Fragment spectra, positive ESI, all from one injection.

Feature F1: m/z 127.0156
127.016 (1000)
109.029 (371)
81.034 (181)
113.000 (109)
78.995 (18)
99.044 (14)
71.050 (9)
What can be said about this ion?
Composition C2H8O4P+; not identified further. RT = 5.5 min

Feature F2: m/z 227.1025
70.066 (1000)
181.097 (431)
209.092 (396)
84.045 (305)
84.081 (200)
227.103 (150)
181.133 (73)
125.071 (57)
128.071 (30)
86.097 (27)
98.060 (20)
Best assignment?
[M+H]+ of C10H14N2O4; a weak lead is Cyclo(Pro-Glu), O=C(O)CCC1NC(=O)C2CCCN2C1=O or something close to it. Class: Carboxylic acids and derivatives. Estimated probability 0.50. RT = 5.5 min.
Chance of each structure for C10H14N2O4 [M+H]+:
Cyclo(Pro-Glu), O=C(O)CCC1NC(=O)C2CCCN2C1=O: 0.37
CC(C(=O)O)N1CC(=O)N2CCCC2C1=O: 0.04
something else: 0.59
Fragment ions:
70.066 C4H8N+
84.045 C4H6NO+
84.081 C5H10N+
125.071 C6H9N2O+
181.097 C9H13N2O2+
209.092 C10H13N2O3+
227.103 C10H15N2O4+ precursor

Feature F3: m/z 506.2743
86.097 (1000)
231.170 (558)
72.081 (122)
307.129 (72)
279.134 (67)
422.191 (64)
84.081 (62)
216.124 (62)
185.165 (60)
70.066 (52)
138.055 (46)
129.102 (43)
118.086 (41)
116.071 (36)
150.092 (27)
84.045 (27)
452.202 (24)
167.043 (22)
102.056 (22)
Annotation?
By mass alone: 86.097 C5H12N+, 84.081 C5H10N+. RT = 5.6 min

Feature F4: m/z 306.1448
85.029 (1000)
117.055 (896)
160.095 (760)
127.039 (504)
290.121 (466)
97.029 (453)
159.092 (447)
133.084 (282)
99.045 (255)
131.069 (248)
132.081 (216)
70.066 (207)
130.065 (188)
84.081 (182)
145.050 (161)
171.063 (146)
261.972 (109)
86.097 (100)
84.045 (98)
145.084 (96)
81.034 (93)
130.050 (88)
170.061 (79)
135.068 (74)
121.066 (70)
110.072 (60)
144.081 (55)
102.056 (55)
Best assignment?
By mass alone: 159.092 C10H11N2+, 145.050 C6H9O4+, 144.081 C10H10N+, 132.081 C9H10N+, 130.065 C9H8N+, 130.050 C5H8NO3+, 127.039 C6H7O3+, 117.055 C5H9O3+, 99.045 C5H7O2+, 97.029 C5H5O2+, 85.029 C4H5O2+, 81.034 C5H5O+. RT = 5.7 min

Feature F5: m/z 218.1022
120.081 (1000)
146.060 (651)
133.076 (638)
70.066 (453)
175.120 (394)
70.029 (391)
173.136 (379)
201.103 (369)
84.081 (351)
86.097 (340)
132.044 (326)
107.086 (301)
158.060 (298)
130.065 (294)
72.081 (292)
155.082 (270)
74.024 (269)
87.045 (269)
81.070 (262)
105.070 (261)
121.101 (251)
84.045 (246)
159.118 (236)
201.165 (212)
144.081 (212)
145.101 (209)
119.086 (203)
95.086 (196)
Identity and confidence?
Likely formula C9H15NO5 ([M+H]+, ion C9H16NO5+). Estimated probability 0.78. RT = 5.7 min.
Fragment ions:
70.029 C3H4NO+
70.066 C4H8N+
72.081 C4H10N+
74.024 C2H4NO2+
81.070 C6H9+
84.045 C4H6NO+
84.081 C5H10N+
86.097 C5H12N+
87.045 C4H7O2+
95.086 C7H11+
105.070 C8H9+
107.086 C8H11+
120.081 C8H10N+
132.044 C8H6NO+
146.060 C9H8NO+

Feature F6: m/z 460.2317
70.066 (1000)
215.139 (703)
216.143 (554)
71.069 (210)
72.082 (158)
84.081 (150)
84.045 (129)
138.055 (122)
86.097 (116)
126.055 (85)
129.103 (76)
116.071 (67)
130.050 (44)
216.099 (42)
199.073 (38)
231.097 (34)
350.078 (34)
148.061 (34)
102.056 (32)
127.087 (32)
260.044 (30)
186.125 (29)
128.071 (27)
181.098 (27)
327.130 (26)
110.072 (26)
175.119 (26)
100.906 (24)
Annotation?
By mass alone: 138.055 C7H8NO2+, 129.103 C6H13N2O+, 126.055 C6H8NO2+, 116.071 C5H10NO2+, 86.097 C5H12N+. RT = 5.8 min

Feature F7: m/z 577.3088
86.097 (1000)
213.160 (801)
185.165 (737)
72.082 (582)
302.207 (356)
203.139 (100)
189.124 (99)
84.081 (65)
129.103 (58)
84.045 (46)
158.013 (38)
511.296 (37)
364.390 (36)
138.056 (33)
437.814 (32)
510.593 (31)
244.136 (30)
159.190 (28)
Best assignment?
By mass alone: 129.103 C6H13N2O+, 86.097 C5H12N+. RT = 5.9 min

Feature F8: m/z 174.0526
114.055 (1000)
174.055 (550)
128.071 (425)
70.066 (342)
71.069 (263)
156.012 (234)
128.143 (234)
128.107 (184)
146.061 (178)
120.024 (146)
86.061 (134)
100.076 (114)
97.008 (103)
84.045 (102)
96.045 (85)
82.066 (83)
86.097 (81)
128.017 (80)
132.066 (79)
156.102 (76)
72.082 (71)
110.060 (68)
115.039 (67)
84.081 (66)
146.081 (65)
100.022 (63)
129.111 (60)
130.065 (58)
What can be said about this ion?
By mass alone: 115.039 C5H7O3+, 110.060 C6H8NO+, 96.045 C5H6NO+, 86.061 C4H8NO+. RT = 5.9 min

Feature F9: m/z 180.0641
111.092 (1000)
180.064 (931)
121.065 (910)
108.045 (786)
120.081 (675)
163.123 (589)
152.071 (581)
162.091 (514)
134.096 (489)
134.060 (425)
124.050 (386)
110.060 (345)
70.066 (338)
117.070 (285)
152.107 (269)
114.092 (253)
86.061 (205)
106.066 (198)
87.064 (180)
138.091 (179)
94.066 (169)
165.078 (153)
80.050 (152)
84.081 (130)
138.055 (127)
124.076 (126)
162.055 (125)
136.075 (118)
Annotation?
Losses from the precursor: H2O to 162.055, CO to 152.071, C2H2O to 138.055, CO2 to 136.075. By mass alone: 152.071 C8H10NO2+, 124.076 C7H10NO+, 124.050 C5H6N3O+, 121.065 C8H9O+, 120.081 C8H10N+, 117.070 C9H9+, 110.060 C6H8NO+, 108.045 C6H6NO+, 94.066 C6H8N+, 84.081 C5H10N+, 80.050 C5H6N+. RT = 6.0 min

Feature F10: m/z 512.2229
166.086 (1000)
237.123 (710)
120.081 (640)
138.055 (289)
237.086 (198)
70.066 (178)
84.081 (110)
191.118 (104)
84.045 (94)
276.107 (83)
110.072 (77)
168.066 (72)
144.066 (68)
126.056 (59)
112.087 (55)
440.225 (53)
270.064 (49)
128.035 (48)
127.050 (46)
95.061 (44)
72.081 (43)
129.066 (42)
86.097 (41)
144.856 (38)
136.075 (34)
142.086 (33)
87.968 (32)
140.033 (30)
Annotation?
By mass alone: 168.066 C8H10NO3+, 144.066 C6H10NO3+, 138.055 C7H8NO2+, 126.056 C6H8NO2+, 120.081 C8H10N+, 112.087 C5H10N3+, 110.072 C5H8N3+, 84.081 C5H10N+, 84.045 C4H6NO+, 70.066 C4H8N+. RT = 6.0 min

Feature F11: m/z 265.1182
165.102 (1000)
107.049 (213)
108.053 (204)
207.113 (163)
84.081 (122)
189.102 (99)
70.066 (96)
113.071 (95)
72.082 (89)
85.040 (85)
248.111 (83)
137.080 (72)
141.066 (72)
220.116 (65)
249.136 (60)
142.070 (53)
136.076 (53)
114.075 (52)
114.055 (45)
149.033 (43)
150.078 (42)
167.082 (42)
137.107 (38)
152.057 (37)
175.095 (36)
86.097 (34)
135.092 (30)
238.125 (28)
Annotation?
Likely formula C13H16N2O4 ([M+H]+, ion C13H17N2O4+). Estimated probability 0.84. RT = 6.0 min.
Fragment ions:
70.066 C4H8N+
72.082 C4H10N+
84.081 C5H10N+
85.040 C3H5N2O+
107.049 C7H7O+
113.071 C5H9N2O+
114.055 C5H8NO2+
136.076 C8H10NO+
141.066 C6H9N2O2+
165.102 C9H13N2O+
167.082 C8H11N2O2+
189.102 C11H13N2O+
207.113 C11H15N2O2+

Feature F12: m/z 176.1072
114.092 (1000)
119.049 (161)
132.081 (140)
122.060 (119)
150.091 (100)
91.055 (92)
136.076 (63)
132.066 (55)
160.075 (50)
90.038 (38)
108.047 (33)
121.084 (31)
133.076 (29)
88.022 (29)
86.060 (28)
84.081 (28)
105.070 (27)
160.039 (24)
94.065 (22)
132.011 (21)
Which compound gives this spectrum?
Tentative composition C11H14NO+. RT = 6.0 min

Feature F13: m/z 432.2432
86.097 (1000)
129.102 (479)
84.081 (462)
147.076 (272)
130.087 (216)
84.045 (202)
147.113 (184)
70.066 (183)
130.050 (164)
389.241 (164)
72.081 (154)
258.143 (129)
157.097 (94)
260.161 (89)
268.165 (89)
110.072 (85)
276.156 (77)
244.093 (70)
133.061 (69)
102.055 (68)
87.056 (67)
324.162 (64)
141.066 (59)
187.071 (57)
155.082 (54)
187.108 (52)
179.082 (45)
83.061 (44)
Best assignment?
By mass alone: 157.097 C7H13N2O2+, 155.082 C7H11N2O2+, 147.113 C6H15N2O2+, 147.076 C5H11N2O3+, 141.066 C6H9N2O2+, 130.087 C6H12NO2+, 130.050 C5H8NO3+, 129.102 C6H13N2O+, 110.072 C5H8N3+, 102.055 C4H8NO2+, 87.056 C3H7N2O+, 86.097 C5H12N+, 84.081 C5H10N+, 84.045 C4H6NO+. RT = 6.0 min

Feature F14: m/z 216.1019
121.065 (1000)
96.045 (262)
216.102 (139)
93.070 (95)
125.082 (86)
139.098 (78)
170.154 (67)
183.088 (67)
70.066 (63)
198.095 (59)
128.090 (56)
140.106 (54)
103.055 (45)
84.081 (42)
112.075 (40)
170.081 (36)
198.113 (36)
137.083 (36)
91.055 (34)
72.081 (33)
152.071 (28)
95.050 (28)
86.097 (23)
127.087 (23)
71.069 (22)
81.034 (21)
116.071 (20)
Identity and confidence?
Likely formula C13H13NO2 ([M+H]+, ion C13H14NO2+). Estimated probability 0.74. RT = 6.1 min.
Chance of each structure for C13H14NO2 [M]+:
Oc1ccc(CC[n+]2cccc(O)c2)cc1 (in silico): 0.19
something else: 0.81
Fragment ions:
70.066 C4H8N+
84.081 C5H10N+
93.070 C7H9+
96.045 C5H6NO+
103.055 C8H7+
112.075 C6H10NO+
121.065 C8H9O+
216.102 C13H14NO2+ precursor

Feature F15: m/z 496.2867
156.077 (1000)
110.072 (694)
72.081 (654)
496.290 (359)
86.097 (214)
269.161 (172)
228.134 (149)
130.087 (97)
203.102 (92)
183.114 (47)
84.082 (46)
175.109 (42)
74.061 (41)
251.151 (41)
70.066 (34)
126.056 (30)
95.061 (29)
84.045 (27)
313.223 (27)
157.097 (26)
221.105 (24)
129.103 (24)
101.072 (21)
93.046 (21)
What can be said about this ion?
By mass alone: 156.077 C6H10N3O2+, 130.087 C6H12NO2+, 110.072 C5H8N3+, 86.097 C5H12N+. RT = 6.1 min

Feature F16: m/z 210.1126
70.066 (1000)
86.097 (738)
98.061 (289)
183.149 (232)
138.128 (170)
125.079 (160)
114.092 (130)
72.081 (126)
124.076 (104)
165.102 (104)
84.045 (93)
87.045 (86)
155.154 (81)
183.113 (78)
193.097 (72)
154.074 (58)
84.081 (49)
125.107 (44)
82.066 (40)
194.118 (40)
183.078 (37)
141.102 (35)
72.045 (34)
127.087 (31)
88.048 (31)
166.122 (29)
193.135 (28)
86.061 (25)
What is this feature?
Likely formula C11H15NO3 ([M+H]+, ion C11H16NO3+). Estimated probability 0.71. RT = 6.1 min.
Fragment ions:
70.066 C4H8N+
72.081 C4H10N+
82.066 C5H8N+
84.045 C4H6NO+
84.081 C5H10N+
86.097 C5H12N+
87.045 C4H7O2+
98.061 C5H8NO+
114.092 C6H12NO+
124.076 C7H10NO+
138.128 C9H16N+

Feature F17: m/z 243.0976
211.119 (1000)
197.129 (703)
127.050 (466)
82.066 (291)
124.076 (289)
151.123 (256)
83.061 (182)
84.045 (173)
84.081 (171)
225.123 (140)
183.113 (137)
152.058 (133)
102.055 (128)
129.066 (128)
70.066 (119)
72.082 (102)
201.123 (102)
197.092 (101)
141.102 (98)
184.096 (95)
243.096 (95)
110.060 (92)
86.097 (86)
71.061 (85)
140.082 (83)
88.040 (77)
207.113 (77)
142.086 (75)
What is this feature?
Tentative composition C10H15N2O5+. Another ion of the same compound would help confirm this. Estimated probability 0.86. RT = 6.1 min.
Fragment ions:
70.066 C4H8N+
71.061 C3H7N2+
72.082 C4H10N+
82.066 C5H8N+
83.061 C4H7N2+
84.045 C4H6NO+
84.081 C5H10N+
86.097 C5H12N+
88.040 C3H6NO2+
102.055 C4H8NO2+
110.060 C6H8NO+
124.076 C7H10NO+
127.050 C5H7N2O2+
129.066 C5H9N2O2+
141.102 C7H13N2O+
142.086 C7H12NO2+
152.058 C7H8N2O2+•
197.092 C9H13N2O3+
243.096 C10H15N2O5+ precursor

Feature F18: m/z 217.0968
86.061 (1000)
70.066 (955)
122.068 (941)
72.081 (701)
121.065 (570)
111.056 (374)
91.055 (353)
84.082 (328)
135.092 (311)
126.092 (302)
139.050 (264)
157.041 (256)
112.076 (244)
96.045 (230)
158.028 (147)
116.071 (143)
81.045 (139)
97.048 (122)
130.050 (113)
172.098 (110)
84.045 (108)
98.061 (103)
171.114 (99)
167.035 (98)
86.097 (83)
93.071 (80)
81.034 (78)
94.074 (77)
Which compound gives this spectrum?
Losses from the precursor: C6H6 to 139.050. By mass alone: 139.050 C6H7N2O2+, 135.092 C8H11N2+, 126.092 C7H12NO+, 121.065 C8H9O+, 116.071 C5H10NO2+, 112.076 C6H10NO+, 111.056 C5H7N2O+, 96.045 C5H6NO+, 91.055 C7H7+, 86.061 C4H8NO+, 81.045 C4H5N2+. RT = 6.2 min

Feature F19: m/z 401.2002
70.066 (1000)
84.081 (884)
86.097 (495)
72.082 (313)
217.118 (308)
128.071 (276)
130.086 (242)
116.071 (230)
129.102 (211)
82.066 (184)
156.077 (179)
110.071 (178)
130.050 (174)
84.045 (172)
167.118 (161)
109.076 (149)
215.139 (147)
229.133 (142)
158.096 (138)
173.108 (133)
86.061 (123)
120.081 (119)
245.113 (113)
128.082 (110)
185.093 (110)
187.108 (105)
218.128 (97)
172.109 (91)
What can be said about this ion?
By mass alone: 173.108 C11H13N2+, 172.109 C7H14N3O2+, 167.118 C9H15N2O+, 158.096 C11H12N+, 156.077 C6H10N3O2+, 130.086 C6H12NO2+, 130.050 C5H8NO3+, 129.102 C6H13N2O+, 128.082 C5H10N3O+, 128.071 C6H10NO2+, 120.081 C8H10N+, 116.071 C5H10NO2+, 110.071 C5H8N3+, 109.076 C6H9N2+, 86.097 C5H12N+, 86.061 C4H8NO+, 84.081 C5H10N+, 84.045 C4H6NO+, 82.066 C5H8N+. RT = 6.2 min

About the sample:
Organism: Streptomyces cattleya
Acquired on: Q Exactive
Sample: medium: R5A; extract: methanol; genotype: wild type
Study: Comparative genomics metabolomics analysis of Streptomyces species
